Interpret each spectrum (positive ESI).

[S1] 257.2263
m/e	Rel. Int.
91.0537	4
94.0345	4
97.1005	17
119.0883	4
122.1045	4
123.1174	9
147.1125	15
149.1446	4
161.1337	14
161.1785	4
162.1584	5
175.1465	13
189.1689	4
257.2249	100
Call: Best ion formula, uncertain: C19H29+. Elutes at 420 s.
Peak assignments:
91.0537 C7H7+
97.1005 C7H13+
123.1174 C9H15+
161.1337 C12H17+
175.1465 C13H19+
257.2249 C19H29+ (precursor)

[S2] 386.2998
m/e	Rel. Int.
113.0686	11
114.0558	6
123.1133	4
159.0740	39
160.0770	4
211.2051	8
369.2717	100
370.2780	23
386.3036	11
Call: Tentatively Citrulline-C14:0, CCCCCCCCCCCCCC(=O)NC(CCCNC(N)=O)C(=O)O or a related isomer (C20H39N3O4, [M+H]+). The candidate was generated in silico. Likely class: Carboxylic acids and derivatives. Elutes at 332 s.
Candidates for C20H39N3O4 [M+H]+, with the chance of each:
Citrulline-C14:0, CCCCCCCCCCCCCC(=O)NC(CCCNC(N)=O)C(=O)O (in silico): 53%
other: 47%
Peak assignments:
114.0558 C5H8NO2+
211.2051 C14H27O+
369.2717 C20H37N2O4+
386.3036 C20H40N3O4+ (precursor)

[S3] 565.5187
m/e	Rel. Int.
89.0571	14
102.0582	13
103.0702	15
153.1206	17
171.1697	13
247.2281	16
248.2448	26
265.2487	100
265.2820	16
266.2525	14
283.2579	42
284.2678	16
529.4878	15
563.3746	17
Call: Best ion formula, uncertain: C36H69O4+. Some main peaks are unassigned, so the spectrum may be mixed. Elutes at 466 s.

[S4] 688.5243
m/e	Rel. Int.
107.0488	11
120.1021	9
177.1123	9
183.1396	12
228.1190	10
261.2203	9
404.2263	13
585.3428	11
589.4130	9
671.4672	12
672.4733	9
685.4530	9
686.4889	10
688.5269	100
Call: Best ion formula, uncertain: C34H74NO12+. This scan alone may not settle the call. Elutes at 397 s.

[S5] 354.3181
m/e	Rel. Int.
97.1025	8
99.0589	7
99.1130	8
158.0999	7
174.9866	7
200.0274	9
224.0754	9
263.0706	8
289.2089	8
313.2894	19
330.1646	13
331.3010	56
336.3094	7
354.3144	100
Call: Losses from the precursor: H2O to 336.3094. Fragments with one fitting formula: 97.1025 C7H13+. Elutes at 431 s.

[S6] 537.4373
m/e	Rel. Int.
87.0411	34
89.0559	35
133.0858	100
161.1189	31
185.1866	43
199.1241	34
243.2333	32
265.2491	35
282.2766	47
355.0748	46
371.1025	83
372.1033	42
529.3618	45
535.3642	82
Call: Composition C29H61O8+; not identified further. This scan alone may not settle the call. Some main peaks are unassigned, so the spectrum may be mixed. Elutes at 462 s.

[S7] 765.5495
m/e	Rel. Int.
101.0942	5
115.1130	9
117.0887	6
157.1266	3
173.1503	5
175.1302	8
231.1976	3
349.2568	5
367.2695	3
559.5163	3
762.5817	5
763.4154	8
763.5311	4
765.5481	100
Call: Best ion formula, uncertain: C42H79NaO8P+. This ion alone may not settle the call. Elutes at 523 s.

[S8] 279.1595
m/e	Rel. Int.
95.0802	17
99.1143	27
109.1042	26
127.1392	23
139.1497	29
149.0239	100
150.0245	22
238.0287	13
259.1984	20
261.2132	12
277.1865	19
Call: Ion C16H23O4+, likely [M+H]+ of C16H22O4; structure open. Some main peaks are unassigned, so the spectrum may be mixed. Elutes at 344 s.

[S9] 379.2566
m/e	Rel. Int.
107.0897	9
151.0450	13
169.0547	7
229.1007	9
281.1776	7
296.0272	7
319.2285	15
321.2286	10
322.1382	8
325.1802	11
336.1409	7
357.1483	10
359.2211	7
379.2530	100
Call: Composition C19H36N2NaO4+; not identified further. This ion alone may not settle the call. Elutes at 337 s.

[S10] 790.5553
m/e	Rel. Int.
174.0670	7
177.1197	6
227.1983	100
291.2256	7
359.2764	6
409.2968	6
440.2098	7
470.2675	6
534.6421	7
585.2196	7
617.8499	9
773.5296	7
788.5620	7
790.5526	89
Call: Tentatively CCCCCCCCCCCC(=O)OCCOCCOCCOCCOCCOCCOCCOCCOCCOCCOCCOCCOCCO or a related isomer (C38H76O15, [M+NH4]+). This scan alone may not settle the call. Elutes at 378 s.
Candidates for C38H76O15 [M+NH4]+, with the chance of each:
CCCCCCCCCCCC(=O)OCCOCCOCCOCCOCCOCCOCCOCCOCCOCCOCCOCCOCCO: 64%
other: 36%
Peak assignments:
227.1983 C14H27O2+
409.2968 C24H41O5+
773.5296 C38H77O15+
790.5526 C38H80NO15+ (precursor)

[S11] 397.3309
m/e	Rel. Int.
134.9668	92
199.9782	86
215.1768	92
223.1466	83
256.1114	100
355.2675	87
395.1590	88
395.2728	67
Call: Best ion formula, uncertain: C22H46NaO4+. This ion alone may not settle the call. Elutes at 484 s.

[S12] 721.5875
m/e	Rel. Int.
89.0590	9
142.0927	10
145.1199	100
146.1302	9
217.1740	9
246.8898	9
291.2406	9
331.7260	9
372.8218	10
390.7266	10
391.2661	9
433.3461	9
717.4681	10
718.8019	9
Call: Fragments with one fitting formula: 146.1302 C6H16N3O+, 89.0590 C4H9O2+. Elutes at 507 s.

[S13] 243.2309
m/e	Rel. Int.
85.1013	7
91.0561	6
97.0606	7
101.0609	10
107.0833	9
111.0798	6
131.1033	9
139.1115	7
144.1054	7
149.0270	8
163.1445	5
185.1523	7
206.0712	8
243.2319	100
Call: Best ion formula, uncertain: C15H31O2+. Elutes at 441 s.

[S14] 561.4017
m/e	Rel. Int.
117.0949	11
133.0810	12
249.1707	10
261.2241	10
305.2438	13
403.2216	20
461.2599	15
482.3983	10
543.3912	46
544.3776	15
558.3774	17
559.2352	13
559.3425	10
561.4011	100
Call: Best ion formula, uncertain: C28H58NaO9+. This ion alone may not settle the call. Elutes at 401 s.

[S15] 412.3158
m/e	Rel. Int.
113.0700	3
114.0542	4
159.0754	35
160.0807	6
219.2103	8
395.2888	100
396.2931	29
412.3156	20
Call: Tentatively the lipid FA 16:1 amide of citrulline (C22H41N3O4, [M+H]+). Elutes at 349 s.
Peak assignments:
159.0754 C6H11N2O3+
219.2103 C16H27+
395.2888 C22H39N2O4+
412.3156 C22H42N3O4+ (precursor)

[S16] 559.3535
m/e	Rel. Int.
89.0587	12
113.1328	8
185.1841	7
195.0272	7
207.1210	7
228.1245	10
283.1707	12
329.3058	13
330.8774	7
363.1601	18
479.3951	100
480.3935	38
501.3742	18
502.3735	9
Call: Fragments with one fitting formula: 113.1328 C8H17+, 89.0587 C4H9O2+. Elutes at 432 s.

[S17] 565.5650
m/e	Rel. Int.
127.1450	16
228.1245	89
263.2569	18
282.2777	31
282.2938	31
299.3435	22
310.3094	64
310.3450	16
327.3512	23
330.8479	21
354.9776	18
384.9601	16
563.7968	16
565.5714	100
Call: Tentative formulas, best first: C36H73N2O2+ (score 0.17, explains 49%). Elutes at 541 s.

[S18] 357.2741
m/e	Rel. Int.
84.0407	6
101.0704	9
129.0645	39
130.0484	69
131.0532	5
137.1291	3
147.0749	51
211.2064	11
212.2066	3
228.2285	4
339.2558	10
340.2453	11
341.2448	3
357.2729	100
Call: Tentatively Gln-C14:0, CCCCCCCCCCCCCC(=O)NC(CCC(N)=O)C(=O)O or a related isomer (C19H36N2O4, [M+H]+). Likely class: Carboxylic acids and derivatives. Elutes at 337 s.
Candidates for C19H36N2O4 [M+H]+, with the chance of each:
Gln-C14:0, CCCCCCCCCCCCCC(=O)NC(CCC(N)=O)C(=O)O: 60%
other: 40%
Peak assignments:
101.0704 C4H9N2O+
129.0645 C5H9N2O2+
130.0484 C5H8NO3+
147.0749 C5H11N2O3+
211.2064 C14H27O+
340.2453 C19H34NO4+
341.2448 C18H33N2O4+
357.2729 C19H37N2O4+ (precursor)

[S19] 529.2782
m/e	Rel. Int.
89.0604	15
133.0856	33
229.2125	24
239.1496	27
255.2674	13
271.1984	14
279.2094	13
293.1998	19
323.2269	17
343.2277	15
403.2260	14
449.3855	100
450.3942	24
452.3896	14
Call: Fragments with one fitting formula: 89.0604 C4H9O2+. Commonly read as 89.0604 (polyethylene glycol unit), though other structures fit. Elutes at 461 s.

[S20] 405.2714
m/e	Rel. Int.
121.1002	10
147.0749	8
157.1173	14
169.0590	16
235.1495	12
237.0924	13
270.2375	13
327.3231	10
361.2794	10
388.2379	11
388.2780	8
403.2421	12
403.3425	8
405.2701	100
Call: Composition C21H38N2NaO4+; not identified further. This ion alone may not settle the call. Elutes at 354 s.

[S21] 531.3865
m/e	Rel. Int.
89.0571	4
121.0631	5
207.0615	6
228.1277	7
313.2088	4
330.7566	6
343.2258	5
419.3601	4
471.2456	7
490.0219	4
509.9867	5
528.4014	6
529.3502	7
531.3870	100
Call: Best ion formula, uncertain: C27H56NaO8+. This ion alone may not settle the call. Elutes at 418 s.

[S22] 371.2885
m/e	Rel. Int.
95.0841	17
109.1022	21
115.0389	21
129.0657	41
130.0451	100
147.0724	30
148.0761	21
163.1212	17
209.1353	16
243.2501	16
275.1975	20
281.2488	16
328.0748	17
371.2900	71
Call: Composition C20H39N2O4+; not identified further. Elutes at 352 s.

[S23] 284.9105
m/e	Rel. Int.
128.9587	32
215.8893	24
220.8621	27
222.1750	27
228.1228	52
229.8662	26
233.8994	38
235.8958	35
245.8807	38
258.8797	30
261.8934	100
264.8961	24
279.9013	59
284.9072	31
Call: Reads as inorganic or metal-containing ion. This scan alone may not settle the call. Elutes at 591 s.

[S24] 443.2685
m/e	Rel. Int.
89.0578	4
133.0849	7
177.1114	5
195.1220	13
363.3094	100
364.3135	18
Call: Likely CCCCCCCCCCCCOCCOCCOCCOCCOS(=O)(=O)O or a close isomer (C20H42O8S, [M+H]+). Likely class: Organic sulfuric acids and derivatives. Elutes at 370 s.
Candidates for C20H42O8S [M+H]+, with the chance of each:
CCCCCCCCCCCCOCCOCCOCCOCCOS(=O)(=O)O: 75%
other: 25%
Peak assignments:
133.0849 C6H13O3+
177.1114 C8H17O4+
363.3094 C20H43O5+

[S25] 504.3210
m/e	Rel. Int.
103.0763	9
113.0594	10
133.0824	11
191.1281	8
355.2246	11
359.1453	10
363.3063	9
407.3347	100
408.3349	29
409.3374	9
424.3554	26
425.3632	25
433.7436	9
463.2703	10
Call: Best ion formula, uncertain: C22H50NO9S+. This scan alone may not settle the call. Elutes at 376 s.
Peak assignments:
103.0763 C5H11O2+
113.0594 C6H9O2+
191.1281 C9H19O4+
363.3063 C20H43O5+
407.3347 C22H47O6+
408.3349 C21H46NO6+

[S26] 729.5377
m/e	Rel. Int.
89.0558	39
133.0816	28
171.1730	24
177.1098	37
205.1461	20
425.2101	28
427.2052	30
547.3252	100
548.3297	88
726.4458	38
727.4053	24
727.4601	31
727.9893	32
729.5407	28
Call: Best ion formula, uncertain: C37H77O13+. This scan alone may not settle the call. Some main peaks are unassigned, so the spectrum may be mixed. Elutes at 411 s.

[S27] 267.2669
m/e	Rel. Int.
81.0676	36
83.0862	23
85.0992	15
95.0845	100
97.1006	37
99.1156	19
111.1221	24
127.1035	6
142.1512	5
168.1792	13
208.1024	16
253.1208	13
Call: Best ion formula, uncertain: C18H35O+. This scan alone may not settle the call. Elutes at 492 s.
Peak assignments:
83.0862 C6H11+
85.0992 C6H13+
95.0845 C7H11+
97.1006 C7H13+
99.1156 C7H15+

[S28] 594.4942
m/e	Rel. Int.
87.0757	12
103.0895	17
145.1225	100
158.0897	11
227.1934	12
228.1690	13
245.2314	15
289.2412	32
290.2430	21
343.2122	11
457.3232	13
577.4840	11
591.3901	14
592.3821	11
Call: Composition C32H68NO8+; not identified further. Likely class: Organooxygen compounds. This scan alone may not settle the call. Elutes at 450 s.
Peak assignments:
145.1225 C8H17O2+

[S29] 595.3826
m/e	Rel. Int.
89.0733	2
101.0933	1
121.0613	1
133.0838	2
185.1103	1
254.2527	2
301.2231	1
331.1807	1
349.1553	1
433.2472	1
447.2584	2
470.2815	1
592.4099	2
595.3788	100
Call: Best ion formula, uncertain: C31H56NaO9+. This ion alone may not settle the call. Elutes at 396 s.

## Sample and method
Sample origin: Homo sapiens
Instrument: maXis
Preparation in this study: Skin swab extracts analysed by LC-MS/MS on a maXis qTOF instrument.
Run details: material: skin swab extract
Title: skin swabs
Repository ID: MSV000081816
